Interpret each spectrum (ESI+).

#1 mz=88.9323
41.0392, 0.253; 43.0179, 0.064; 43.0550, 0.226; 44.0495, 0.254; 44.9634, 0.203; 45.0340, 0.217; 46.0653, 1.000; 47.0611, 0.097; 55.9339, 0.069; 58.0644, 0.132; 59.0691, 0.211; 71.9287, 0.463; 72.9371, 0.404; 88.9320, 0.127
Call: Likely iron adduct ion: FeHO2+. (p = 0.97).

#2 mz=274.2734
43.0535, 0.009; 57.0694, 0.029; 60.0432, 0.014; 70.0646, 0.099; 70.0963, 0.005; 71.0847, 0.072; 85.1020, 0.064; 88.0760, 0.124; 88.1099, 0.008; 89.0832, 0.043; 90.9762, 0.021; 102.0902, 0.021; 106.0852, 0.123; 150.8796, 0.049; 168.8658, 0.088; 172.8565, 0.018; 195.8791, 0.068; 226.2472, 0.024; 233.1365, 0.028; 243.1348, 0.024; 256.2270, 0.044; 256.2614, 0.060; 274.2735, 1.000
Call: Ion C16H36NO2+, likely [M+H]+ of C16H35NO2; structure open. (p = 0.88).
Peaks: 274.2735: precursor; 256.2614: C16H34NO+; 106.0852: C4H12NO2+; 102.0902: C5H12NO+; 88.0760: C4H10NO+; 71.0847: C5H11+; 70.0646: C4H8N+; 60.0432: C2H6NO+; 57.0694: C4H9+; 43.0535: C3H7+
Ranked candidates: Lauryldiethanolamine, CCCCCCCCCCCCN(CCO)CCO as [M+H]+ 0.39; Palmitic acid, CCCCCCCCCCCCCCCC(=O)O as [M+NH4]+ 0.27; something else 0.34

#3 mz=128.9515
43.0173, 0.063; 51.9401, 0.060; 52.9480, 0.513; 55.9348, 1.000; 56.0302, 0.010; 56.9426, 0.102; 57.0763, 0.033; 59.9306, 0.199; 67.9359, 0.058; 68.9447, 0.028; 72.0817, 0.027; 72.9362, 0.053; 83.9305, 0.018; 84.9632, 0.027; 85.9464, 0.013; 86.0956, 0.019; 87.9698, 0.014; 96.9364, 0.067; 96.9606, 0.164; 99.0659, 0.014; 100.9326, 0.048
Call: Reads as inorganic or metal-containing ion. (p = 0.80).

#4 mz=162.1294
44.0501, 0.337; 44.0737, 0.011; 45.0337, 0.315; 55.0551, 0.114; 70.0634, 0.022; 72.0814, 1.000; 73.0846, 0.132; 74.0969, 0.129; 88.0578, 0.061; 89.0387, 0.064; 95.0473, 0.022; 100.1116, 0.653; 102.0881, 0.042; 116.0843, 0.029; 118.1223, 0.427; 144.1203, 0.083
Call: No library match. No formula scored well. Low-mass fragments fit 100.1116 C6H14N+, 89.0387 C7H5+, 55.0551 C4H7+, 44.0501 C2H6N+.

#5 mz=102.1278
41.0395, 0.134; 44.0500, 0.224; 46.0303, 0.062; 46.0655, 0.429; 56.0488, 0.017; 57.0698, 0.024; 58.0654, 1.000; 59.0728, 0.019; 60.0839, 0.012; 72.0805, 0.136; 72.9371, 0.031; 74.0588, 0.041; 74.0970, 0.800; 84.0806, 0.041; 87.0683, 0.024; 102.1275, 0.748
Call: [M+H]+ of C6H15N, probably Triethylamine, CCN(CC)CC. Likely class: Organonitrogen compounds. (p = 0.80).
Peaks: 102.1275: precursor; 74.0970: C4H12N+; 72.0805: C4H10N+; 58.0654: C3H8N+; 46.0655: C2H8N+; 44.0500: C2H6N+; 41.0395: C3H5+
Ranked candidates for C6H15N [M+H]+: Triethylamine, CCN(CC)CC 0.80; something else 0.20

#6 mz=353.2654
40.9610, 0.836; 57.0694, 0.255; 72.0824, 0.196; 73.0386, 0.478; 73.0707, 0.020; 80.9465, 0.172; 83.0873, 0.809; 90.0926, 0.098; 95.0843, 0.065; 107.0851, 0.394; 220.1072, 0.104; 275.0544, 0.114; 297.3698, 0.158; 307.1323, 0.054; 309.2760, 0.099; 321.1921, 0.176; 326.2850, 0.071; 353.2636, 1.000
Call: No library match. No formula scored well. Mass differences fit CO2 to 309.2760. Low-mass fragments fit 107.0851 C8H11+, 73.0386 C2H5N2O+, 57.0694 C4H9+.

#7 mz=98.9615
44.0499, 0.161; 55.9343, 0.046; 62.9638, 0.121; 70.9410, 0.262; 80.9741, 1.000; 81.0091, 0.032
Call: Reads as inorganic or metal-containing ion. (p = 0.80).

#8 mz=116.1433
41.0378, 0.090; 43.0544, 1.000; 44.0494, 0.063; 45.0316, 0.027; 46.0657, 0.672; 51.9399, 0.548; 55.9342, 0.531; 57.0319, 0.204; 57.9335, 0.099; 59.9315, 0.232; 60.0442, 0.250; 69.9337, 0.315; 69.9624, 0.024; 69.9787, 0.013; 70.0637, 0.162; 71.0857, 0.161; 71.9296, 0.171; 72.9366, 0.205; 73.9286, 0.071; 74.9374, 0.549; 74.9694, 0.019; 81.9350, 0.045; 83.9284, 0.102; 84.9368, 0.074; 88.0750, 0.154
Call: Ion C7H18N+, likely [M+H]+ of C7H17N; structure open. Much of the strong signal is not assigned to this ion.

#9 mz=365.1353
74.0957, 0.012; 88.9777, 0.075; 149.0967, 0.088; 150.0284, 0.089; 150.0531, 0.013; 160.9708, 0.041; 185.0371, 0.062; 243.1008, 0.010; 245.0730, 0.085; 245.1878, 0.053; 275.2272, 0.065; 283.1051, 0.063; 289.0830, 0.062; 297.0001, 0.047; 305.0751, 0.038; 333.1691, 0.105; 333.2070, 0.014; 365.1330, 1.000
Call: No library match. No formula scored well. Low-mass fragments fit 149.0967 C10H13O+, 74.0957 C4H12N+.

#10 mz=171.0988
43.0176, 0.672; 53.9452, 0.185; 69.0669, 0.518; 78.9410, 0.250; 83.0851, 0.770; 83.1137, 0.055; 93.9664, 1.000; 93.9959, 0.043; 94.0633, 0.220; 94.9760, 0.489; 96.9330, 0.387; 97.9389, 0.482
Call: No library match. No formula scored well.

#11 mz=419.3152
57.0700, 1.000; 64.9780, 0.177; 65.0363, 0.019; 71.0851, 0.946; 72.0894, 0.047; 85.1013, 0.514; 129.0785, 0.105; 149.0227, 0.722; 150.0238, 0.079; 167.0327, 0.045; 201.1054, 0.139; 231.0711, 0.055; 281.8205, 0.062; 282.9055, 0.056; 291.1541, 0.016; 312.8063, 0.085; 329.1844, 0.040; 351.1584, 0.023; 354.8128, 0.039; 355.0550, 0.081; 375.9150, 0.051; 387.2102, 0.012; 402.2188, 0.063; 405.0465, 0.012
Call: Tentative composition C26H43O4+. This spectrum alone may not be enough to confirm it. (p = 0.77).
Peaks: 167.0327: C8H7O4+; 149.0227: C8H5O3+; 85.1013: C6H13+; 71.0851: C5H11+; 57.0700: C4H9+

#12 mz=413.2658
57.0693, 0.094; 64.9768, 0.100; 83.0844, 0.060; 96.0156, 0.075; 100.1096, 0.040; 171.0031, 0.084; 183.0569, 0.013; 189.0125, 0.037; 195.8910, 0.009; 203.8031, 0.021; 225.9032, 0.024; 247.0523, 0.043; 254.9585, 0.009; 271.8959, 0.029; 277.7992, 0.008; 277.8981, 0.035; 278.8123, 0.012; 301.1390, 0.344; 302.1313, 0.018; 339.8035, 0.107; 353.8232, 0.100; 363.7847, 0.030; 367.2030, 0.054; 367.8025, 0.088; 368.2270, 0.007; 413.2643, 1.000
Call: Tentatively Diisooctyl phthalate, CC(C)CCCCCOC(=O)c1ccccc1C(=O)OCCCCCC(C)C or a related isomer (C24H38O4, [M+Na]+).

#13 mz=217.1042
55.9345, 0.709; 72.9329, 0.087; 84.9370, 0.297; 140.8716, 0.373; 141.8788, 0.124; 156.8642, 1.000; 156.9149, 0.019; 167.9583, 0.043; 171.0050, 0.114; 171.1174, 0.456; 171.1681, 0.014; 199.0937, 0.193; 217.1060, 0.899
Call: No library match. No formula scored well. Mass differences fit H2O to 199.0937. Low-mass fragments fit 171.1174 C13H15+.

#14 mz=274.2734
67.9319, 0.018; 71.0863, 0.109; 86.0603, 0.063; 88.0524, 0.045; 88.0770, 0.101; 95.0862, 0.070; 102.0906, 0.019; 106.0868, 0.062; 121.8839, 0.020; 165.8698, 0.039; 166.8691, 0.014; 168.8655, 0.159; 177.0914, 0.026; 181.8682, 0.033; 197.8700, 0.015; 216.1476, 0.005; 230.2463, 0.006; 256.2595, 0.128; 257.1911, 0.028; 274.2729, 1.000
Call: Composition C16H36NO2+; not identified further.

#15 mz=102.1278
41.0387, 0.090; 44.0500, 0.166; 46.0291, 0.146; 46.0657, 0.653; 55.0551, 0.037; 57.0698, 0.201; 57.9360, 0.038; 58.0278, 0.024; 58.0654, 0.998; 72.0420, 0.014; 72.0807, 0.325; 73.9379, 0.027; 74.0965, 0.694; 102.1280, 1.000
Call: [M+H]+ of C6H15N, probably Triethylamine, CCN(CC)CC. Likely class: Organonitrogen compounds. (p = 0.80).
Peaks: 102.1280: precursor; 74.0965: C4H12N+; 72.0807: C4H10N+; 58.0654: C3H8N+; 57.0698: C4H9+; 46.0657: C2H8N+; 44.0500: C2H6N+; 41.0387: C3H5+
Ranked candidates for C6H15N [M+H]+: Triethylamine, CCN(CC)CC 0.80; something else 0.20

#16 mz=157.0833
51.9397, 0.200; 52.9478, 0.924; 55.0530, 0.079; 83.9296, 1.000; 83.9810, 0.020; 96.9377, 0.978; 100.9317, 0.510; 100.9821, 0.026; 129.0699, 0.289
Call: Reads as inorganic or metal-containing ion. (p = 0.80).

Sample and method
Species: Homo sapiens
Acquired on: 6545 Q-TOF LC/MS
Data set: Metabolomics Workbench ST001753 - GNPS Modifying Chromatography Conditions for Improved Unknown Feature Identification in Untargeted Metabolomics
